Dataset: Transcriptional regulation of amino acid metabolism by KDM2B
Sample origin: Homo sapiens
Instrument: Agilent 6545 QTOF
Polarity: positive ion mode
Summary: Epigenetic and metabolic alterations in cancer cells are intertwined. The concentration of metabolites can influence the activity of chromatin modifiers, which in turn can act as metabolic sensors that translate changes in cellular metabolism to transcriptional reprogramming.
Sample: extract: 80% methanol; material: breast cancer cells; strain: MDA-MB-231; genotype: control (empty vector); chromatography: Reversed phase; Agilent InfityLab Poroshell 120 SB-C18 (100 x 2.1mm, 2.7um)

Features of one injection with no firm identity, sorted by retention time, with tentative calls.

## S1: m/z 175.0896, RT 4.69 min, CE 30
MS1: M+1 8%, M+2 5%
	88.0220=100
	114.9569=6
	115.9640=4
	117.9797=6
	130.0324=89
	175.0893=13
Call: C7H15N2OS+; most likely C7H14N2OS as [M+H]+. No structure assigned.
Peak assignments: 88.0220 C3H6NS+ (C4H9NO lost) | 130.0324 C5H8NOS+ (C2H7N lost) | 175.0893 precursor
Candidates for C7H14N2OS [M+H]+, with the chance of each: N,N-dimethylmorpholine-4-carbothioamide, CN(C)C(=S)N1CCOCC1 (0.37) | other (0.63)

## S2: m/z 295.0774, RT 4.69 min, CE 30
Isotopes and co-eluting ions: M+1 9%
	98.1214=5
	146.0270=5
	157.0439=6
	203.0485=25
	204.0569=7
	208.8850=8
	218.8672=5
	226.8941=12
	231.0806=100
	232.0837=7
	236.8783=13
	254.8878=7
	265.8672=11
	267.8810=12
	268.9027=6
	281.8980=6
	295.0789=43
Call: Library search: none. Formula candidates: C10H19N2O4S2+ (score 0.15, explains 47%).

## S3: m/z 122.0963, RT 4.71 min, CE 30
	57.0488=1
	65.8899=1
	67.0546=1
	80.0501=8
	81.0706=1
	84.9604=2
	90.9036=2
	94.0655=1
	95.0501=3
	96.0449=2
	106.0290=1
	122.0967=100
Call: Composition C8H12N+; not identified further.

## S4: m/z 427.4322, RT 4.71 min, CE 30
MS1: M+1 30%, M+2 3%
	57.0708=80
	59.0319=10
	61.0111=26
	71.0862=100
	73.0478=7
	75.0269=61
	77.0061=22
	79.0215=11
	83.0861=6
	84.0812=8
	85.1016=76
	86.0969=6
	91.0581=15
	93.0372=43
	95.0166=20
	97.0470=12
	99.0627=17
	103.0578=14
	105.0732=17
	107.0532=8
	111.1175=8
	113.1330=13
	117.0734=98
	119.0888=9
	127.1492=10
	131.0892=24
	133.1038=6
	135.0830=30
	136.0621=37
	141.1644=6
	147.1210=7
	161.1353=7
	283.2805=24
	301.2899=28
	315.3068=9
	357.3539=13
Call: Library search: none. Formula: undetermined. Small ions: 141.1644 C10H21+, 136.0621 C5H6N5+, 113.1330 C8H17+, 111.1175 C8H15+, 86.0969 C5H12N+, 85.1016 C6H13+, 84.0812 C5H10N+, 83.0861 C6H11+, 71.0862 C5H11+.

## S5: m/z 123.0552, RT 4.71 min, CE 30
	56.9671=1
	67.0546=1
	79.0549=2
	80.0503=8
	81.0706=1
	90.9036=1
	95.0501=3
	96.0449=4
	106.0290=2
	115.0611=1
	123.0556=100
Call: Likely Nicotinamide, NC(=O)c1cccnc1 or a close isomer (C6H6N2O, [M+H]+). Class: Pyridines and derivatives.
Peak assignments: 67.0546 C5H7+ (CN2O lost) | 80.0503 C5H6N+ (HNCO lost) | 96.0449 C5H6NO+ (HCN lost) | 106.0290 C6H4NO+ (NH3 lost) | 123.0556 precursor
Candidates for C6H6N2O [M+H]+, with the chance of each: Nicotinamide, NC(=O)c1cccnc1 (0.43) | Isonicotinamide, NC(=O)c1ccncc1 (0.05) | other (0.52)

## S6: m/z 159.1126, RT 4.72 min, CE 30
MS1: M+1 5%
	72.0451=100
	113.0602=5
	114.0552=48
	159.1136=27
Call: [M+H]+ of C7H14N2O2; a weak lead is N,N-dimethylmorpholine-4-carboxamide, CN(C)C(=O)N1CCOCC1 or something close to it.
Peak assignments: 72.0451 C3H6NO+ (C4H9NO lost) | 113.0602 C6H9O2+ (CH6N2 lost) | 114.0552 C5H8NO2+ (C2H7N lost) | 159.1136 precursor
Candidates for C7H14N2O2 [M+H]+, with the chance of each: N,N-dimethylmorpholine-4-carboxamide, CN(C)C(=O)N1CCOCC1 (0.40) | other (0.60)

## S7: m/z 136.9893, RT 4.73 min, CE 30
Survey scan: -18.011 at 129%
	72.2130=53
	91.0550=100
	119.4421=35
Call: Reads as iron adduct ion (FeC2H9O3+). This scan alone may not settle the call.

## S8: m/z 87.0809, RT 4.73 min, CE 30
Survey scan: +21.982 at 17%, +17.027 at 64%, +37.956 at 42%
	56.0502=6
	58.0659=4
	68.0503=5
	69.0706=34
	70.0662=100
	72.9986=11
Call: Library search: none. Formula: undetermined. Mass differences fit H2O to 69.0706. Small ions: 69.0706 C5H9+, 56.0502 C3H6N+.

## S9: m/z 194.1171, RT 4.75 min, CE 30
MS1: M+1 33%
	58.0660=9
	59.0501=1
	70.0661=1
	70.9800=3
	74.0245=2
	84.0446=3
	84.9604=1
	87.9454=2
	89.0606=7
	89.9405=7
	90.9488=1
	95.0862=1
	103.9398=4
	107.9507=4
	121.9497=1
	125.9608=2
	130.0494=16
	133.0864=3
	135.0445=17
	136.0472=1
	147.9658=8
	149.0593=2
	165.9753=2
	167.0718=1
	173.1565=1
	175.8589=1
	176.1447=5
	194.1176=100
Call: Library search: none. Formula: undetermined. Mass differences fit C3H9N to 135.0445. Small ions: 133.0864 C6H13O3+, 95.0862 C7H11+, 84.0446 C4H6NO+.

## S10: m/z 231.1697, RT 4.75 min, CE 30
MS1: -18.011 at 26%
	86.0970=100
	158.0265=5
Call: [M+H]+ of C11H22N2O3; a weak lead is H-Ile-Val-OH, CCC(C)C(N)C(=O)NC(C(=O)O)C(C)C or something close to it. Class: Carboxylic acids and derivatives.
Peak assignments: 86.0970 C5H12N+
Candidates for C11H22N2O3 [M+H]+, with the chance of each: H-Ile-Val-OH, CCC(C)C(N)C(=O)NC(C(=O)O)C(C)C (0.51) | Leucylvaline, CC(C)CC(N)C(=O)NC(C(=O)O)C(C)C (0.06) | other (0.43)

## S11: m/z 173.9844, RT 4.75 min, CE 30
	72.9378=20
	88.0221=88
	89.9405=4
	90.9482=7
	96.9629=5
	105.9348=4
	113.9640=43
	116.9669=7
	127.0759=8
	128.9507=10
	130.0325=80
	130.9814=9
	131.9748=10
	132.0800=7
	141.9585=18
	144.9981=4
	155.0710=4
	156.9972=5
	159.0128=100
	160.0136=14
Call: Likely inorganic or metal-containing ion.

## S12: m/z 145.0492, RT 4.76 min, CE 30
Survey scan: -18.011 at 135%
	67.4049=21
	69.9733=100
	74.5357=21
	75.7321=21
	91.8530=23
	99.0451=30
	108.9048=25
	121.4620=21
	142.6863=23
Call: Composition C6H9O4+; not identified further. Possibly formed in the source. Some main peaks are unassigned, so the spectrum may be mixed.

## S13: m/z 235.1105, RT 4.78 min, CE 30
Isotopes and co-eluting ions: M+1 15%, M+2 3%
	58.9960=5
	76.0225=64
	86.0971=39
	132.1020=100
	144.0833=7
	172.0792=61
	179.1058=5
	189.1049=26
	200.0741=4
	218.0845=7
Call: [M+H]+ of C9H18N2O3S; a weak lead is Cys-Leu, CC(C)CC(NC(=O)C(N)CS)C(=O)O or something close to it. Class: Carboxylic acids and derivatives.
Peak assignments: 58.9960 C2H3S+ | 76.0225 C2H6NS+ | 86.0971 C5H12N+ | 132.1020 C6H14NO2+ | 172.0792 C8H14NOS+ (CH5NO2 lost) | 200.0741 C9H14NO2S+ (H2O + NH3 lost) | 218.0845 C9H16NO3S+ (NH3 lost)
Candidates for C9H18N2O3S [M+H]+, with the chance of each: Cys-Leu, CC(C)CC(NC(=O)C(N)CS)C(=O)O (0.50) | Cysteinyl-Isoleucine, CCC(C)C(NC(=O)C(N)CS)C(=O)O (0.03) | other (0.47)

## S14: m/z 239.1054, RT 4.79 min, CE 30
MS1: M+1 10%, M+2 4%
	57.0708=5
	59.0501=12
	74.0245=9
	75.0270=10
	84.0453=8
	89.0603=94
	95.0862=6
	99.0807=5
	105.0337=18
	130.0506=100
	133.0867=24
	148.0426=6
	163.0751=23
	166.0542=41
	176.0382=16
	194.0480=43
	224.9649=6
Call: C8H19N2O4S+; most likely C8H15NO4S as [M+NH4]+. No structure assigned. Class: Carboxylic acids and derivatives.
Peak assignments: 57.0708 C4H9+ | 59.0501 C3H7O+ | 74.0245 C2H4NO2+ | 75.0270 C3H7S+ | 84.0453 C4H6NO+ | 89.0603 C4H9O2+ | 95.0862 C7H11+ | 99.0807 C6H11O+ | 105.0337 C7H5O+ | 130.0506 C5H8NO3+ | 133.0867 C6H13O3+ | 148.0426 C5H10NO2S+ (C3H9NO2 lost) | 166.0542 C5H12NO3S+ (C3H7NO lost) | 176.0382 C6H10NO3S+ (C2H9NO lost) | 194.0480 C6H12NO4S+ (C2H7N lost)

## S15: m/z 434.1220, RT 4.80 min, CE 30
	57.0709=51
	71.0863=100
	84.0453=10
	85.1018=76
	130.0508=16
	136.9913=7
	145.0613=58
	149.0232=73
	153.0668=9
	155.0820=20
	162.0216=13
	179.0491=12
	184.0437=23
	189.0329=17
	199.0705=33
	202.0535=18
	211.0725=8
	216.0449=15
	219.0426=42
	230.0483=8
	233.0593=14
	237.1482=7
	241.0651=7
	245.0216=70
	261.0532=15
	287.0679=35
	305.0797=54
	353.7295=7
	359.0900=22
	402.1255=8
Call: Ion formula probably C16H24N3O9S+. The call may need more than this one scan. The spectrum may be mixed.
Peak assignments: 57.0709 C4H9+ | 71.0863 C5H11+ | 84.0453 C4H6NO+ | 85.1018 C6H13+ | 130.0508 C5H8NO3+ | 136.9913 C3H5O4S+ | 145.0613 C5H9N2O3+ | 149.0232 C8H5O3+ | 153.0668 C7H9N2O2+ | 155.0820 C7H11N2O2+ | 184.0437 C8H10NO2S+ | 189.0329 C6H9N2O3S+ | 202.0535 C8H12NO3S+ | 211.0725 C9H11N2O4+ | 230.0483 C9H12NO4S+ | 233.0593 C8H13N2O4S+ | 241.0651 C10H13N2O3S+

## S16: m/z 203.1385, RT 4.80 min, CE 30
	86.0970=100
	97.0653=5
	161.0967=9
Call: C9H19N2O3+; most likely C9H18N2O3 as [M+H]+. No structure assigned. Class: Carboxylic acids and derivatives.
Peak assignments: 86.0970 C5H12N+ | 97.0653 C6H9O+
